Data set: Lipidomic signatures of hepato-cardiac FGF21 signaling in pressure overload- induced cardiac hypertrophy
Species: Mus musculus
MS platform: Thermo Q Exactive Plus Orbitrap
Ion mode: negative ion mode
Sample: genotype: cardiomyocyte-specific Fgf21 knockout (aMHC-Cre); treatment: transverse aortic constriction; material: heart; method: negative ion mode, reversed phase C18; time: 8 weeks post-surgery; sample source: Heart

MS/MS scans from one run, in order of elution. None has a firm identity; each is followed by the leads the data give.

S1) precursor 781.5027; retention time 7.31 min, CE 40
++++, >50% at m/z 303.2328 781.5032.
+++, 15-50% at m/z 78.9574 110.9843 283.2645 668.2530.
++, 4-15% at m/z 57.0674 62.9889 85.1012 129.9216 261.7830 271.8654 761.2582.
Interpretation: Best ion formula, uncertain: C43H74O10P-. Confidence 0.52.
Peaks:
  781.5032 C43H74O10P- precursor
  303.2328 C20H31O2-
  283.2645 C18H35O2-
  110.9843 CH4O4P-

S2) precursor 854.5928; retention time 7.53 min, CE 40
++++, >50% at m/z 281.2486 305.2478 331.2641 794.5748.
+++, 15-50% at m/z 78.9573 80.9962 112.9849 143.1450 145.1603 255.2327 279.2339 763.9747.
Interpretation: Composition C47H85NO10P-; not identified further. Class: Glycerophospholipids. Confidence 0.98.
Peaks:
  331.2641 C22H35O2-
  305.2478 C20H33O2-
  281.2486 C18H33O2-
  255.2327 C16H31O2-
  145.1603 C9H21O-
  143.1450 C9H19O-

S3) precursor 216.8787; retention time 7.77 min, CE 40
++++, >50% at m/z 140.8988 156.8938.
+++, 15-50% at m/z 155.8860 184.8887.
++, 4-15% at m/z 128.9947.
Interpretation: Likely inorganic or metal-containing ion. Confidence 0.80.

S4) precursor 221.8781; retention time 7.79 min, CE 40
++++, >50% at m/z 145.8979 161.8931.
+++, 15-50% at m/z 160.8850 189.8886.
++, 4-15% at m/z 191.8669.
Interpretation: Likely inorganic or metal-containing ion. Confidence 0.80.

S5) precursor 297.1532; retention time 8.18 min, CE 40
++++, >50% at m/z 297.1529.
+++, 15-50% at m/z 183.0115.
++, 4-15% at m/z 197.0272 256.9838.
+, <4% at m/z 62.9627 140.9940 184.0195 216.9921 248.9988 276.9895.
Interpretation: Ranked ion formulas (unconfirmed): C16H25O3S- (42% of fragment height).

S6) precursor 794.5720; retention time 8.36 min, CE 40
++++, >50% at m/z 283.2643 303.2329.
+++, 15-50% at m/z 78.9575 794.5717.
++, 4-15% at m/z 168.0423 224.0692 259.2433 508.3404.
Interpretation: Ion C45H81NO8P-, likely [M-H]- of C45H82NO8P; structure open. Class: Glycerophospholipids. Confidence 0.97.
Peaks:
  794.5717 C45H81NO8P- precursor
  508.3404 C25H51NO7P-
  303.2329 C20H31O2-
  283.2643 C18H35O2-
  259.2433 C19H31-
  224.0692 C7H15NO5P-
  168.0423 C4H11NO4P-
Chance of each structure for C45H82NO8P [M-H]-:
  PE-NMe2(18:0/20:4(5Z,8Z,11Z,14Z)), CCCCCC=CCC=CCC=CCC=CCCCC(=O)OC(COC(=O)CCCCCCCCCCCCCCCCC)COP(=O)(O)OCCN(C)C, p=30%
  PE-NMe2(20:4(8Z,11Z,14Z,17Z)/18:0), CCC=CCC=CCC=CCC=CCCCCCCC(=O)OCC(COP(=O)(O)OCCN(C)C)OC(=O)CCCCCCCCCCCCCCCCC, p=10%
  not listed, p=60%

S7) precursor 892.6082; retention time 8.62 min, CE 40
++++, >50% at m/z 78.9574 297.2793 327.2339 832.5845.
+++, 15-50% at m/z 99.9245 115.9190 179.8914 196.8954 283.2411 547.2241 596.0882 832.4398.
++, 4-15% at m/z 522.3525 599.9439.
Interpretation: Composition C50H87NO10P-; not identified further. A better scan would help confirm this. The spectrum may be mixed.

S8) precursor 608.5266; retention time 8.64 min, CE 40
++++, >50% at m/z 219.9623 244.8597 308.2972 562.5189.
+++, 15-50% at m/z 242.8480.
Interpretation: Composition C37H70NO5-; not identified further.

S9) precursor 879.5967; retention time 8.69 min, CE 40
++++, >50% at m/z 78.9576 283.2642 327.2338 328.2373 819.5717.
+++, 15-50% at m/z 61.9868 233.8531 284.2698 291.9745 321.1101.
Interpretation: Best ion formula, uncertain: C49H85NO10P-. The selected precursor is its M+1 isotope peak.

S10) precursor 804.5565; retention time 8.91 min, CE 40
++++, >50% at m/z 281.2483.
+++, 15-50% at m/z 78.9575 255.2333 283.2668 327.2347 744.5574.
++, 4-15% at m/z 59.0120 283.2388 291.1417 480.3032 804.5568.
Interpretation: Best ion formula, uncertain: C46H79NO8P-. This spectrum alone may not be enough to confirm it. Confidence 0.68.
Peaks:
  804.5568 C46H79NO8P- precursor
  281.2483 C18H33O2-
  255.2333 C16H31O2-

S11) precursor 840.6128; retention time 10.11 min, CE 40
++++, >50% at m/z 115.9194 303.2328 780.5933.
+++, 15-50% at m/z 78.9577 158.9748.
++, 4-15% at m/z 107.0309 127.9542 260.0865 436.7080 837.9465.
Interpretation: Composition C47H87NO9P-; not identified further.

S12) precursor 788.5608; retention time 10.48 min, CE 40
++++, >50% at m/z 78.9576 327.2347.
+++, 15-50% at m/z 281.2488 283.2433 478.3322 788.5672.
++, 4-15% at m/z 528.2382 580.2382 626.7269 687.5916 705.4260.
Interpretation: Best ion formula, uncertain: C46H79NO7P-. This spectrum alone may not be enough to confirm it.

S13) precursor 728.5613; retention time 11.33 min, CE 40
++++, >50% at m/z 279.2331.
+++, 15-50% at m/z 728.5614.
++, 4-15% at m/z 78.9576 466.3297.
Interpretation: Ion C41H79NO7P-, likely [M-H]- of C41H80NO7P; structure open. Class: Glycerophospholipids. Confidence 1.00.
Peaks:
  728.5614 C41H79NO7P- precursor
  466.3297 C23H49NO6P-
  279.2331 C18H31O2-

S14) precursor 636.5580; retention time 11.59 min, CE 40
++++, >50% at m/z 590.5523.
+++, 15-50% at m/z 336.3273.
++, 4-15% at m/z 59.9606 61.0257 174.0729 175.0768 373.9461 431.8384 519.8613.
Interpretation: Best ion formula, uncertain: C39H74NO5-. Confidence 0.85.
Peaks:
  590.5523 C38H72NO3- (loss of CH2O2)
  336.3273 C22H42NO-
  175.0768 C11H11O2-

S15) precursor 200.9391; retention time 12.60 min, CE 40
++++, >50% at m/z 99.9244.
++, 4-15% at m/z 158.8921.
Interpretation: Likely inorganic or metal-containing ion. Confidence 0.80. The spectrum may be mixed.

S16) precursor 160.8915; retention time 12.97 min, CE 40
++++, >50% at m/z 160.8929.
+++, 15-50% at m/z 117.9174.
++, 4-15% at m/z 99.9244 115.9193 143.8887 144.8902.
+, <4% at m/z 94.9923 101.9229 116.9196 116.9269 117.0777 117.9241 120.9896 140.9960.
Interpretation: Likely inorganic or metal-containing ion. Confidence 0.80.

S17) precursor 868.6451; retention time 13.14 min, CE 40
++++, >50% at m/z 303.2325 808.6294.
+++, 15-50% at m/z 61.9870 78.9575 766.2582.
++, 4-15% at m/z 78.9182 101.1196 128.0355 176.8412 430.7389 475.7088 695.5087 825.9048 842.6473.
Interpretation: Composition C49H91NO9P-; not identified further. A better scan would help confirm this.

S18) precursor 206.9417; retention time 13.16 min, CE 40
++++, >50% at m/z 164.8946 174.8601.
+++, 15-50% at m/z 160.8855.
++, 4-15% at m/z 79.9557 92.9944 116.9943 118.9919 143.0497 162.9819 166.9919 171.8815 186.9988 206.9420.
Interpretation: Losses from the precursor: C3H6 to 164.8946. The spectrum may be mixed.

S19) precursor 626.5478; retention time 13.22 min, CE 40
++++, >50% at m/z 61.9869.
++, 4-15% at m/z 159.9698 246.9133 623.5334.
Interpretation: Likely inorganic or metal-containing ion. Confidence 0.65.

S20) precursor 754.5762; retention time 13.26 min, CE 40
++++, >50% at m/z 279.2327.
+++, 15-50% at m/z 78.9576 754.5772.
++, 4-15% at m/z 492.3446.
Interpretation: Likely the lipid PE O-38:3 (C43H82NO7P, [M-H]-). Confidence 0.90.
Peaks:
  754.5772 C43H81NO7P- precursor
  492.3446 C25H51NO6P-
  279.2327 C18H31O2-

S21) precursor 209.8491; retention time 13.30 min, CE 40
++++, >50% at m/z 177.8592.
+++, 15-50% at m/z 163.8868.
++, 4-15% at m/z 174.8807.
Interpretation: Likely inorganic or metal-containing ion. Confidence 0.80.

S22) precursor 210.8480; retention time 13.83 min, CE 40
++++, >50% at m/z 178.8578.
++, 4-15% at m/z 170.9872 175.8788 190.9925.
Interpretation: Likely inorganic or metal-containing ion. Confidence 0.80.

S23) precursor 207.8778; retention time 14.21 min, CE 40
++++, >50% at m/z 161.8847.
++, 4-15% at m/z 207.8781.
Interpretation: Likely inorganic or metal-containing ion. A better scan would help confirm this. Confidence 0.78.

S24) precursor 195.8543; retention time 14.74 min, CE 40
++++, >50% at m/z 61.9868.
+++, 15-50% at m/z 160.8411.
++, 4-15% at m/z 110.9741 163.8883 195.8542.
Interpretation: Likely inorganic or metal-containing ion. A better scan would help confirm this. Confidence 0.78.

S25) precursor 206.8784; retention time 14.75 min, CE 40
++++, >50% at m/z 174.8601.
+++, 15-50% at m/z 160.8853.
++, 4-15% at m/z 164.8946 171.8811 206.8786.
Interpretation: Likely inorganic or metal-containing ion. Confidence 0.80. The spectrum may be mixed.

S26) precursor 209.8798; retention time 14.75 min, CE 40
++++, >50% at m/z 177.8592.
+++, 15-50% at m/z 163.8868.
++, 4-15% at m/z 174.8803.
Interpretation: Likely inorganic or metal-containing ion. Confidence 0.80. The spectrum may be mixed.

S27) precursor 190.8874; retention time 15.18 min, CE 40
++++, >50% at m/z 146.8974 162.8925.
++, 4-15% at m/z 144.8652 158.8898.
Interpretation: Likely inorganic or metal-containing ion. Confidence 0.80.

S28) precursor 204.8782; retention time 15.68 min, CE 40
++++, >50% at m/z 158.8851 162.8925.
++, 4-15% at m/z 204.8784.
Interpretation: Likely inorganic or metal-containing ion. Confidence 0.80. The spectrum may be mixed.

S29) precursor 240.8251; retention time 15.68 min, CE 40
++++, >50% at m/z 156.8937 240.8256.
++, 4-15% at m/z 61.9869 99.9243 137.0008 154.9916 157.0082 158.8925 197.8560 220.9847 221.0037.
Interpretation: Likely inorganic or metal-containing ion. Confidence 0.80.
